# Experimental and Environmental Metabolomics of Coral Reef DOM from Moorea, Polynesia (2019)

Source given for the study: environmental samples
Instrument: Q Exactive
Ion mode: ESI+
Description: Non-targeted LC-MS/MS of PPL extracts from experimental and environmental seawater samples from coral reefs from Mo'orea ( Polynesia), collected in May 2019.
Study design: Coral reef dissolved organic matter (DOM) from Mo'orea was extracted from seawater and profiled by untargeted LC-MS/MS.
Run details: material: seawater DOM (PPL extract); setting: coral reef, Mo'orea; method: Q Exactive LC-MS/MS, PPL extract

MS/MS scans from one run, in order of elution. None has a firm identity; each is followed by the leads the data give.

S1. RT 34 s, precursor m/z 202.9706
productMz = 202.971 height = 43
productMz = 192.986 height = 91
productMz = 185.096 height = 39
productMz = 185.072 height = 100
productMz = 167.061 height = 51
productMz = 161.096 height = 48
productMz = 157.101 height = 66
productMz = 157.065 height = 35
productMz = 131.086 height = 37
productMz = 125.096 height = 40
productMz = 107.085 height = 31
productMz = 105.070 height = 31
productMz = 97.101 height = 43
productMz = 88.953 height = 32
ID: Unassigned.

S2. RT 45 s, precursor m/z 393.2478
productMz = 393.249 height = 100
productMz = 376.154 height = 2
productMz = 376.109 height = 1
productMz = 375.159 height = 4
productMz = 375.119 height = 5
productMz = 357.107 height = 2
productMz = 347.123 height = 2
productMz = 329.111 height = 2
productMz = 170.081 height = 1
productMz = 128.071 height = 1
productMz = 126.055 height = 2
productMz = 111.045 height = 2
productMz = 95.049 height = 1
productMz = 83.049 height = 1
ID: Composition C18H34N4NaO4+; not identified further. This ion alone may not settle the call.

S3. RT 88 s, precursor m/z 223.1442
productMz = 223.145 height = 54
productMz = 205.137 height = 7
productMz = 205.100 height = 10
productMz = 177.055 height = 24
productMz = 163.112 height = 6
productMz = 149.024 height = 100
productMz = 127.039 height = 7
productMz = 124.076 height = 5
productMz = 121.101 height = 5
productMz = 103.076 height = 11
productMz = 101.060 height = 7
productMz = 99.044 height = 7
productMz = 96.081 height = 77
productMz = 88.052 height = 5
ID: Composition C12H19N2O2+; not identified further. This scan alone may not settle the call.

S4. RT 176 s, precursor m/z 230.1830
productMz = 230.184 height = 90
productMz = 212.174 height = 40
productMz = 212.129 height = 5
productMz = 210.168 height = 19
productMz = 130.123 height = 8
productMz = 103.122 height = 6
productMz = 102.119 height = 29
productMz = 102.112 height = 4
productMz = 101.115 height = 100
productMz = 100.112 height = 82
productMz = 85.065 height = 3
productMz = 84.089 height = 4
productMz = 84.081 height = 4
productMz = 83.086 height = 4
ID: No confident match or formula.

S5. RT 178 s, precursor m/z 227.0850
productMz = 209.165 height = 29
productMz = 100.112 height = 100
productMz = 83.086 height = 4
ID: Small ions: 100.112 C6H14N+. Candidate ion formulas, none certain: C10H15N2O2S+, score 0.61. Top candidate: [M+H]+ of C10H14N2O2S.

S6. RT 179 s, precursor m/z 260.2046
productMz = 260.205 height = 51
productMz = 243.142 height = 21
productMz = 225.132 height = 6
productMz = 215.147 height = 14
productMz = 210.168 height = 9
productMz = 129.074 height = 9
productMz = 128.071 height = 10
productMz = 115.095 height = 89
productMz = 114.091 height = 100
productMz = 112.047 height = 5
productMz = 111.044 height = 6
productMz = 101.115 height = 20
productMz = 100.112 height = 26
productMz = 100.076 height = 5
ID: Composition C13H27N2O3+; not identified further. What was isolated is the M+1 isotope of that ion.

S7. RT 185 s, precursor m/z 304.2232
productMz = 269.102 height = 2
productMz = 259.165 height = 29 label = C12H23N2O4+ (loss of C2H7N)
productMz = 242.139 height = 24
productMz = 224.128 height = 4
productMz = 214.144 height = 5 label = C11H20NO3+ (loss of C3H10N2O)
productMz = 132.102 height = 3
productMz = 128.071 height = 13 label = C6H10NO2+
productMz = 114.091 height = 100 label = C6H12NO+
productMz = 111.044 height = 3
productMz = 100.076 height = 3
productMz = 96.081 height = 3
ID: Ion formula probably C14H30N3O4+. (p = 0.54)

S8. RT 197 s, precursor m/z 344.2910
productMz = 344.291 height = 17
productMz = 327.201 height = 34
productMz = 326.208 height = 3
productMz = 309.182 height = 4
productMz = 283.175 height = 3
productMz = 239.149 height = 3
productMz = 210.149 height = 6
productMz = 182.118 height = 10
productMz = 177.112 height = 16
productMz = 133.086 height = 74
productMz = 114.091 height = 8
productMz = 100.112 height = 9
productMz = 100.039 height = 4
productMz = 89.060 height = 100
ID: Small ions: 133.086 C6H13O3+, 114.091 C6H12NO+, 100.112 C6H14N+, 89.060 C4H9O2+.

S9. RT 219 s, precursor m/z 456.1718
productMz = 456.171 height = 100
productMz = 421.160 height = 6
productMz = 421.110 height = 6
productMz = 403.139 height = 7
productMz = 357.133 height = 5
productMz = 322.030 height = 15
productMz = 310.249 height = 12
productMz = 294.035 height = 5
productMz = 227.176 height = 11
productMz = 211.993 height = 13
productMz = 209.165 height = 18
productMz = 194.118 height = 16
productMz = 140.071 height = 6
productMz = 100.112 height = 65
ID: Small ions: 140.071 C7H10NO2+, 100.112 C6H14N+.

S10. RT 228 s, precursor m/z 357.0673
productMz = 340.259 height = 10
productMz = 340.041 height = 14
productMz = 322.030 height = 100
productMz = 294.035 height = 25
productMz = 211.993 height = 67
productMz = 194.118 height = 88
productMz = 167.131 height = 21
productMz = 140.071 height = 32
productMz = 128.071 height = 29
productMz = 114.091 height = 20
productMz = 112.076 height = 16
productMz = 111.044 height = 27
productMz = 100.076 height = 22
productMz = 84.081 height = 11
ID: Precursor loses NH3 to 340.041, H2O + NH3 to 322.030. Candidate ion formulas, none certain: C15H18ClN2O4S+, score 0.58; C14H18N2O5PS+, score 0.40. Top candidate: [M+H]+ of C15H17ClN2O4S. Under C15H18ClN2O4S+: fragment formulas: 340.041 C15H15ClNO4S+, 322.030 C15H13ClNO3S+, 294.035 C14H13ClNO2S+, 211.993 C9H7ClNOS+, 194.118 C11H16NO2+, 140.071 C7H10NO2+, 128.071 C6H10NO2+, 114.091 C6H12NO+, 112.076 C6H10NO+, 111.044 C6H7O2+, 100.076 C5H10NO+, 84.081 C5H10N+.

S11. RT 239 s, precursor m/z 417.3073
productMz = 382.120 height = 5
productMz = 372.250 height = 53 label = C18H34N3O5+ (loss of C2H7N)
productMz = 355.223 height = 24
productMz = 354.239 height = 23 label = C18H32N3O4+ (loss of C2H9NO)
productMz = 337.212 height = 38
productMz = 245.186 height = 12 label = C12H25N2O3+
productMz = 228.160 height = 22 label = C12H22NO3+
productMz = 227.176 height = 13 label = C12H23N2O2+
productMz = 210.149 height = 100 label = C12H20NO2+
productMz = 182.154 height = 18 label = C11H20NO+
productMz = 128.071 height = 14 label = C6H10NO2+
productMz = 111.044 height = 7 label = C6H7O2+
productMz = 100.112 height = 11 label = C6H14N+
productMz = 99.044 height = 5 label = C5H7O2+
ID: Ion formula probably C20H41N4O5+. This ion alone may not settle the call. (p = 0.56)

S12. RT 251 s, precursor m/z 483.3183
productMz = 483.318 height = 60 label = C24H43N4O6+ precursor
productMz = 466.292 height = 38 label = C24H40N3O6+ (loss of NH3)
productMz = 356.255 height = 19 label = C18H34N3O4+
productMz = 339.228 height = 19 label = C18H31N2O4+
productMz = 337.213 height = 23 label = C18H29N2O4+
productMz = 244.202 height = 18 label = C12H26N3O2+
productMz = 240.123 height = 50 label = C12H18NO4+
productMz = 227.176 height = 14 label = C12H23N2O2+
productMz = 210.149 height = 100 label = C12H20NO2+
productMz = 182.154 height = 22 label = C11H20NO+
productMz = 128.071 height = 16 label = C6H10NO2+
productMz = 114.091 height = 15 label = C6H12NO+
productMz = 112.076 height = 19 label = C6H10NO+
productMz = 100.112 height = 18 label = C6H14N+
ID: Ion C24H43N4O6+, likely [M+H]+ of C24H42N4O6; structure open. (p = 0.74)

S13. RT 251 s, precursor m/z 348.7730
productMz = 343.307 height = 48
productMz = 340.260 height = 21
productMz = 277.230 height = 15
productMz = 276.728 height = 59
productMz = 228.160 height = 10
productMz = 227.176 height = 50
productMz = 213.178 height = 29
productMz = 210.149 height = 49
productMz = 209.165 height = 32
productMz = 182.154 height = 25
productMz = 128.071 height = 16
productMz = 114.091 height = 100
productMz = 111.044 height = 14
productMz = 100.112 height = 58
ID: Small ions: 128.071 C6H10NO2+, 114.091 C6H12NO+, 111.044 C6H7O2+, 100.112 C6H14N+.

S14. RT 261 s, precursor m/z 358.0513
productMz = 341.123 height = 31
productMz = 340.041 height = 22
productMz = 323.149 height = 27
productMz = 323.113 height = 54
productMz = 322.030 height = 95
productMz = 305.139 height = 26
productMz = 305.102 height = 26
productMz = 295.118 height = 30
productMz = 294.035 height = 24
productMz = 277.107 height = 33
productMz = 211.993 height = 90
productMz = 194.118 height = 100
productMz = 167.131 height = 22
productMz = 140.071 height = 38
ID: Likely metal adduct ion. (p = 0.55)

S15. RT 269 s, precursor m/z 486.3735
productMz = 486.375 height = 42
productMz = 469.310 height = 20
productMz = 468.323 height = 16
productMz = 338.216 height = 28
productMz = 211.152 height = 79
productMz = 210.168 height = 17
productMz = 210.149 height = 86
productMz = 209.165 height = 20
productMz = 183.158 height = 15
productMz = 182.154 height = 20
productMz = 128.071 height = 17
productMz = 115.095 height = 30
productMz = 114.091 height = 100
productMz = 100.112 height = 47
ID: Ion C25H49N4O5+, likely [M+H]+ of C25H48N4O5; structure open. What was isolated is the M+1 isotope of that ion. (p = 0.91)
